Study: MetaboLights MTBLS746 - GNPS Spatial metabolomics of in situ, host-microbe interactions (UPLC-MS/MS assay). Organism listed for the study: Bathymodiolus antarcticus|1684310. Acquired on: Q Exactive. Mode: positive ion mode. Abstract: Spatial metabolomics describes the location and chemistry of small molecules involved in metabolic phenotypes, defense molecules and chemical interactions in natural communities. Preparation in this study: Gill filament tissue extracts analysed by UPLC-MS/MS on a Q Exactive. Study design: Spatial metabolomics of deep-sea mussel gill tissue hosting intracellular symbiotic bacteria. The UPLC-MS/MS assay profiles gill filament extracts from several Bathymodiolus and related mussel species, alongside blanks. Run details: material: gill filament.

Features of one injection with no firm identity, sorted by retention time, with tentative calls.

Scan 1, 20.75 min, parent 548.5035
55.0551,3%
57.0707,3%
60.0451,3%
67.0549,8% = C5H7+
69.0706,8% = C5H9+
81.0704,12% = C6H9+
83.0861,8% = C6H11+
93.0704,4%
95.0860,12% = C7H11+
97.1017,6% = C7H13+
107.0859,4%
109.1016,5% = C8H13+
121.1014,8% = C9H13+
123.1170,3%
135.1169,6% = C10H15+
250.2528,21% = C17H32N+
262.2527,100% = C18H32N+
280.2632,14% = C18H34NO+
Assignment: Ion C35H66NO3+, likely [M+H]+ of C35H65NO3; structure open. Estimated probability 0.93.

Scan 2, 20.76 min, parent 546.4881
60.0452,62% = C2H6NO+
67.0549,20% = C5H7+
81.0705,66% = C6H9+
95.0860,46% = C7H11+
105.0703,20% = C8H9+
109.1015,20% = C8H13+
131.0857,21% = C10H11+
133.1013,19% = C10H13+
145.1012,39% = C11H13+
159.1168,34% = C12H15+
173.1325,23% = C13H17+
231.2105,19% = C17H27+
257.2262,100% = C19H29+
260.2372,21% = C18H30N+
274.2527,61% = C19H32N+
275.2368,22% = C19H31O+
290.2839,21%
292.2631,30%
Assignment: Ion formula C35H64NO3+; adduct and structure open. Estimated probability 0.97.

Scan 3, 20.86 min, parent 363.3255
57.0707,37% = C4H9+
71.0863,32% = C5H11+
85.1017,22% = C6H13+
124.0521,8%
139.0754,100% = C8H11O2+
152.0832,2%
363.3253,73% = C24H43O2+ (precursor)
Assignment: Tentatively 4-hexadecyl-1,2-dimethoxybenzene, CCCCCCCCCCCCCCCCc1ccc(OC)c(OC)c1 or a related isomer (C24H42O2, [M+H]+). Estimated probability 0.52.
Candidates for C24H42O2 [M+H]+, with the chance of each: 4-hexadecyl-1,2-dimethoxybenzene, CCCCCCCCCCCCCCCCc1ccc(OC)c(OC)c1 (52%); none of these (48%)

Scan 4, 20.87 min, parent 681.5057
57.0343,30% = C3H5O+
57.0707,87% = C4H9+
69.0706,5% = C5H9+
71.0862,100% = C5H11+
83.0861,5% = C6H11+
85.1017,71% = C6H13+
95.0860,5% = C7H11+
97.1016,6% = C7H13+
99.1172,9% = C7H15+
111.1171,4%
113.1328,4%
148.0134,9%
262.2528,25%
263.2562,20%
299.2578,13% = C18H35O3+
509.4925,12% = C33H65O3+
556.4971,6%
574.5085,8%
Assignment: Ion C36H74O9P+, likely [M+H]+ of C36H73O9P; structure open. Likely class: Glycerophospholipids. Estimated probability 0.97.

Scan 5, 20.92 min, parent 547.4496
55.0550,21% = C4H7+
67.0548,60% = C5H7+
69.0704,82% = C5H9+
79.0547,16% = C6H7+
81.0703,100% = C6H9+
83.0859,79% = C6H11+
93.0703,32% = C7H9+
95.0859,93% = C7H11+
97.1014,63% = C7H13+
107.0857,27% = C8H11+
109.1013,40% = C8H13+
111.1170,27% = C8H15+
121.1012,74% = C9H13+
123.1168,29% = C9H15+
135.1166,61% = C10H15+
137.1322,20% = C10H17+
149.1322,24% = C11H17+
237.2207,22%
Assignment: Ion formula probably C33H64KO3+. This ion alone may not settle the call. Estimated probability 0.56.

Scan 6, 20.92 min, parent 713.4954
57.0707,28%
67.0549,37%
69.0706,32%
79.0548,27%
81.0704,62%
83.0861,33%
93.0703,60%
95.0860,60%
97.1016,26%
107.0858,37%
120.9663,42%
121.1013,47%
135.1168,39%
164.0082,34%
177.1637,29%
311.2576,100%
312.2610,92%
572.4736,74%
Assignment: Small ions: 135.1168 C10H15+, 121.1013 C9H13+, 107.0858 C8H11+, 97.1016 C7H13+, 95.0860 C7H11+, 93.0703 C7H9+, 83.0861 C6H11+, 81.0704 C6H9+, 79.0548 C6H7+, 69.0706 C5H9+, 67.0549 C5H7+, 57.0707 C4H9+.

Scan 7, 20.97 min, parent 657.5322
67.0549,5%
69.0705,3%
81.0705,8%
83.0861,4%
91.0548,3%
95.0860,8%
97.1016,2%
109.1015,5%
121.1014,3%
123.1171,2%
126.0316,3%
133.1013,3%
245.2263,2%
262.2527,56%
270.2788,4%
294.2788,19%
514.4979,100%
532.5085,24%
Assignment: Ion formula probably C37H74N2O5P+.

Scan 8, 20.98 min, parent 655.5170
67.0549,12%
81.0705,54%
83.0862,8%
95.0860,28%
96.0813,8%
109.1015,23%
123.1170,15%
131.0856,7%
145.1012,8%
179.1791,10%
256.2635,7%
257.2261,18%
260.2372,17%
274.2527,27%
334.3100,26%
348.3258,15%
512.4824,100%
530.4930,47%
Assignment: Small ions: 145.1012 C11H13+, 131.0856 C10H11+, 123.1170 C9H15+, 109.1015 C8H13+, 96.0813 C6H10N+, 95.0860 C7H11+, 83.0862 C6H11+, 81.0705 C6H9+, 67.0549 C5H7+.

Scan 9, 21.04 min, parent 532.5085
67.0549,13% = C5H7+
69.0705,10% = C5H9+
79.0548,5% = C6H7+
81.0705,19% = C6H9+
83.0861,9% = C6H11+
91.0547,6% = C7H7+
93.0704,6% = C7H9+
95.0860,21% = C7H11+
97.1016,5% = C7H13+
109.1015,11% = C8H13+
119.0858,5% = C9H11+
121.1014,6% = C9H13+
123.1171,5% = C9H15+
133.1013,6% = C10H13+
262.2527,23%
294.2788,34%
514.4980,100% = C35H64NO+ (H2O lost)
532.5090,7% = C35H66NO2+ (precursor)
Assignment: Tentatively the lipid Cer 35:2;O2 (C35H67NO3, [M+H-H2O]+). Estimated probability 0.54.

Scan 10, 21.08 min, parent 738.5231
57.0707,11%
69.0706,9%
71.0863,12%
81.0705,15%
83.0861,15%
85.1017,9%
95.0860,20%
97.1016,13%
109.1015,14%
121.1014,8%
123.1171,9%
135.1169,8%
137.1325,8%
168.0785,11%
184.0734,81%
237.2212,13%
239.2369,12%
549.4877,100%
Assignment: Small ions: 137.1325 C10H17+, 135.1169 C10H15+, 123.1171 C9H15+, 121.1014 C9H13+, 109.1015 C8H13+, 97.1016 C7H13+, 95.0860 C7H11+, 85.1017 C6H13+, 83.0861 C6H11+, 81.0705 C6H9+, 71.0863 C5H11+, 69.0706 C5H9+.

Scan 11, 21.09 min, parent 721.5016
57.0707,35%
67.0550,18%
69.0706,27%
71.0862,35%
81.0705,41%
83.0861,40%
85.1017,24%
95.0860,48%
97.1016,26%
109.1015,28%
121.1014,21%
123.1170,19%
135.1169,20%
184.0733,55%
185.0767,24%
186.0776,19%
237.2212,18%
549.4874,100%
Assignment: Small ions: 135.1169 C10H15+, 123.1170 C9H15+, 121.1014 C9H13+, 109.1015 C8H13+, 97.1016 C7H13+, 95.0860 C7H11+, 85.1017 C6H13+, 83.0861 C6H11+, 81.0705 C6H9+, 71.0862 C5H11+, 69.0706 C5H9+, 67.0550 C5H7+, 57.0707 C4H9+.

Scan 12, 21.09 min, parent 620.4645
57.0343,2%
57.0707,7% = C4H9+
69.0706,3%
71.0862,10% = C5H11+
81.0705,5% = C6H9+
83.0861,3%
85.1017,6% = C6H13+
95.0861,9% = C7H11+
97.1017,4%
109.1016,5% = C8H13+
111.1172,3%
123.1171,3%
211.2056,7% = C14H27O+
229.2161,6% = C14H29O2+
238.2528,11% = C16H32N+
251.2369,3%
285.2422,100% = C17H33O3+
336.2294,14% = C20H32O4+•
Assignment: Probably PE O-28:1, C33H66NO7P, as [M+H]+. Estimated probability 0.76.

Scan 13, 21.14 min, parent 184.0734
60.0816,6% = C3H10N+
86.0970,27% = C5H12N+ (H3PO4 lost)
125.0001,13% = C2H6O4P+ (C3H9N lost)
184.0734,100% = C5H15NO4P+ (precursor)
Assignment: Ion formula C5H15NO4P+; adduct and structure open. Estimated probability 1.00.
Candidates for C5H14NO4P [M]+, with the chance of each: Phosphocholine, C[N+](C)(C)CCOP(=O)([O-])O (49%); none of these (51%)

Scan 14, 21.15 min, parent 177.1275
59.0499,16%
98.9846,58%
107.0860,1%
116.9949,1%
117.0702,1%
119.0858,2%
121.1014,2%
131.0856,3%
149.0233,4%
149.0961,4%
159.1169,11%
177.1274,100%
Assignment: Ion formula C12H17O+; adduct and structure open.

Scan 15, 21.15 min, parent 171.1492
55.0551,4% = C4H7+
58.0660,2% = C3H8N+
69.0706,4% = C5H9+
72.0451,20% = C3H6NO+ (C6H13N lost)
83.0861,7% = C6H11+ (C3H8N2O lost)
89.0715,46% = C3H9N2O+ (C6H10 lost)
93.0704,2% = C7H9+ (C2H10N2O lost)
95.0860,4% = C7H11+ (C2H8N2O lost)
97.0654,2% = C6H9O+ (C3H10N2 lost)
97.1016,3% = C7H13+ (C2H6N2O lost)
107.0859,4% = C8H11+ (CH8N2O lost)
109.1016,2% = C8H13+ (CH6N2O lost)
111.0444,2%
125.0964,5% = C8H13O+ (CH6N2 lost)
135.1170,2%
153.0911,5%
153.1274,4%
171.1492,100% = C9H19N2O+ (precursor)
Assignment: Tentatively 3-Cyclohexyl-1,1-dimethylurea, CN(C)C(=O)NC1CCCCC1 or a related isomer (C9H18N2O, [M+H]+). Estimated probability 0.54.
Candidates for C9H18N2O [M+H]+, with the chance of each: 3-Cyclohexyl-1,1-dimethylurea, CN(C)C(=O)NC1CCCCC1 (31%); none of these (69%)

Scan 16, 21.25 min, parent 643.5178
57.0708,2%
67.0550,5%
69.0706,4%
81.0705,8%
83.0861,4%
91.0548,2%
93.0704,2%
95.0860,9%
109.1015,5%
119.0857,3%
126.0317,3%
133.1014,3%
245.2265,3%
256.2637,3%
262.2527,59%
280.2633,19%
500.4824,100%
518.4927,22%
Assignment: Ion C36H72N2O5P+, likely [M+H]+ of C36H71N2O5P; structure open.

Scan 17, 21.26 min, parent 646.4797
57.0707,10% = C4H9+
69.0706,5% = C5H9+
71.0862,11% = C5H11+
81.0705,7% = C6H9+
83.0861,4%
85.1017,6% = C6H13+
95.0860,10% = C7H11+
97.1017,4% = C7H13+
109.1016,6% = C8H13+
123.1172,4% = C9H15+
211.2056,6% = C14H27O+
229.2162,8% = C14H29O2+
264.2684,15% = C18H34N+
265.2718,4%
285.2422,100% = C17H33O3+
362.2453,14% = C18H37NO4P+
503.5013,13%
521.5116,10%
Assignment: Tentatively the lipid PE O-30:2 (C35H68NO7P, [M+H]+). Estimated probability 0.72.

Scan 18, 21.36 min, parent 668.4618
57.0707,13% = C4H9+
67.0549,15% = C5H7+
69.0342,13% = C4H5O+
69.0705,15% = C5H9+
81.0705,30% = C6H9+
83.0861,13% = C6H11+
95.0860,36% = C7H11+
97.1017,13% = C7H13+
109.1015,21% = C8H13+
120.9664,100%
121.1014,12% = C9H13+
145.9977,13% = C2H6NNaO3P+
164.0083,98% = C2H8NNaO4P+
277.2524,15% = C19H33O+
387.1902,23%
505.4612,18%
527.4431,17% = C33H60NaO3+
625.4196,16%
Assignment: Ion formula C35H68NNaO7P+; adduct and structure open. Estimated probability 0.96.

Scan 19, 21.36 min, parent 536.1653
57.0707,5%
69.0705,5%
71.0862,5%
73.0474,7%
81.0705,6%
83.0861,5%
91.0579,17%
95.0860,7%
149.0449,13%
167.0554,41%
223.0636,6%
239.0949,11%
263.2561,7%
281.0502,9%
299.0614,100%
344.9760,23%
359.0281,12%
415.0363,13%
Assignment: Likely siloxane background ion. Estimated probability 0.95.

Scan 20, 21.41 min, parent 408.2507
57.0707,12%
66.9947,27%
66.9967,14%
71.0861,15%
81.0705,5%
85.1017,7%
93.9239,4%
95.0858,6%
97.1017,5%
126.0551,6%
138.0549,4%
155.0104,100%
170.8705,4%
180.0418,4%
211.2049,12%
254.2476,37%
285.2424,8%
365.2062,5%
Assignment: Small ions: 126.0551 C6H8NO2+, 95.0858 C7H11+, 85.1017 C6H13+, 71.0861 C5H11+, 57.0707 C4H9+.

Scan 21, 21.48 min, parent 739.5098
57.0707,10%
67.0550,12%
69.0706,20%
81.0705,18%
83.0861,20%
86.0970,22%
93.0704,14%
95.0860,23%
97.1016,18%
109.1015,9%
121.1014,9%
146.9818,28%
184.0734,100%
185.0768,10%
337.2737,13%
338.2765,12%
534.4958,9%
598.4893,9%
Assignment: Ion formula probably C41H73NO8P+. The selected precursor is its M+1 isotope peak. Estimated probability 0.84.

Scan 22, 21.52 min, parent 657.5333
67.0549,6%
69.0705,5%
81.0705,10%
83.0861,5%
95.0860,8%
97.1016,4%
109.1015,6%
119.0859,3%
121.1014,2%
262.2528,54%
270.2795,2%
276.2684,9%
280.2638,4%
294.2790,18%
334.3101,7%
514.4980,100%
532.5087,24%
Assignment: Ion formula probably C37H74N2O5P+.

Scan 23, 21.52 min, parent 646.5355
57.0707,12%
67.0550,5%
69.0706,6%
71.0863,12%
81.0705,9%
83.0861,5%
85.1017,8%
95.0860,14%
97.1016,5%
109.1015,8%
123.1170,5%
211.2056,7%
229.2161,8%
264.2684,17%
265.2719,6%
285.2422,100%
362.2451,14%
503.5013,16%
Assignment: Small ions: 109.1015 C8H13+, 97.1016 C7H13+, 95.0860 C7H11+, 85.1017 C6H13+, 81.0705 C6H9+, 71.0863 C5H11+, 69.0706 C5H9+.

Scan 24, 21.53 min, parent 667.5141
101.9719,3%
130.0030,24%
148.0134,100% = C2H8NNaO3P+
502.4982,3%
542.4907,56% = C34H65NNaO2+
560.5009,92%
667.5145,5% = C36H73N2NaO5P+ (precursor)
Assignment: Ion C36H73N2NaO5P+, likely [M+Na]+ of C36H73N2O5P; structure open. Estimated probability 0.76.
Candidates for C36H73N2O5P [M+Na]+, with the chance of each: CCCCCCCCCCCCCC=CC(O)C(COP(=O)(O)CCN)NC(=O)CCCCCCCCCCCCCCC (13%); none of these (87%)

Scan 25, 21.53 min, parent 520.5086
55.0551,9% = C4H7+
57.0707,11% = C4H9+
67.0550,18% = C5H7+
69.0706,21% = C5H9+
71.0862,9% = C5H11+
79.0549,11% = C6H7+
81.0705,15% = C6H9+
83.0861,22% = C6H11+
93.0703,13% = C7H9+
95.0860,16% = C7H11+
97.1016,19% = C7H13+
109.1015,9% = C8H13+
121.1014,16% = C9H13+
135.1169,12% = C10H15+
264.2683,29% = C18H34N+
280.2632,73%
502.4978,100% = C34H64NO+ (H2O lost)
520.5085,8% = C34H66NO2+ (precursor)
Assignment: Probably Cer 34:1;O2, C34H67NO3, as [M+H-H2O]+. Estimated probability 0.75.
